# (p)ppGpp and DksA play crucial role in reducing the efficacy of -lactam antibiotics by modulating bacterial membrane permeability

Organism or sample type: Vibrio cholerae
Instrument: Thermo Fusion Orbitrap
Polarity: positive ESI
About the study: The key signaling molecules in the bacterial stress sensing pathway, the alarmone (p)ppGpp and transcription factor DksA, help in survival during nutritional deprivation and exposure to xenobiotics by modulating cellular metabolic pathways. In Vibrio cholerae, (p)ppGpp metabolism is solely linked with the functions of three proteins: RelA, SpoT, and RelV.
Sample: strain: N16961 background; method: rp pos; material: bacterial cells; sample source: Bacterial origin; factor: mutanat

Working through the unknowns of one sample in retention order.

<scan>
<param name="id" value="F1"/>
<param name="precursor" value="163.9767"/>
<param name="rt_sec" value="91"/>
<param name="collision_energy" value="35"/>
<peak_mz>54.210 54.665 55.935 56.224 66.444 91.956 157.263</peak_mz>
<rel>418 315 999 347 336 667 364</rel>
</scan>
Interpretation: Likely inorganic or metal-containing ion. This scan alone may not settle the call.

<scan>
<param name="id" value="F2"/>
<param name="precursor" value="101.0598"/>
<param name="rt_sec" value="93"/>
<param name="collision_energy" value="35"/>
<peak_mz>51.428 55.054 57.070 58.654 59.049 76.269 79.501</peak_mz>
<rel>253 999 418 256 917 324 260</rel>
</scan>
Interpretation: Likely formula C5H8O2 ([M+H]+, ion C5H9O2+).
Structure candidates for C5H8O2 [M+H]+, most likely first: Acetylacetone, CC(=O)CC(C)=O: 0.37; CCC(=O)C(C)=O: 0.27; Allyl acetate, C=CCOC(C)=O: 0.08; not listed: 0.28
Annotated peaks: 55.054 C4H7+ (loss of CH2O2); 57.070 C4H9+ (loss of CO2); 59.049 C3H7O+ (loss of C2H2O)

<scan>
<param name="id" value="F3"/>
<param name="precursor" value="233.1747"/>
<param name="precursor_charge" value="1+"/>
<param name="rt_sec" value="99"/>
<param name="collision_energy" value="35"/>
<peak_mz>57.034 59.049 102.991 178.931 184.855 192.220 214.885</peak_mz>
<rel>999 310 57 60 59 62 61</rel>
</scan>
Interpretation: Ion formula probably C12H25O4+.
Structure candidates, most likely first: Tetrapropylene glycol, CC(O)COC(C)COC(C)COC(C)CO as [M+H-H2O]+: 0.06; CC=COC(C)COCC(C)OCC(C)O as [M+H]+ (in silico): 0.05; not listed: 0.89
Annotated peaks: 57.034 C3H5O+; 59.049 C3H7O+
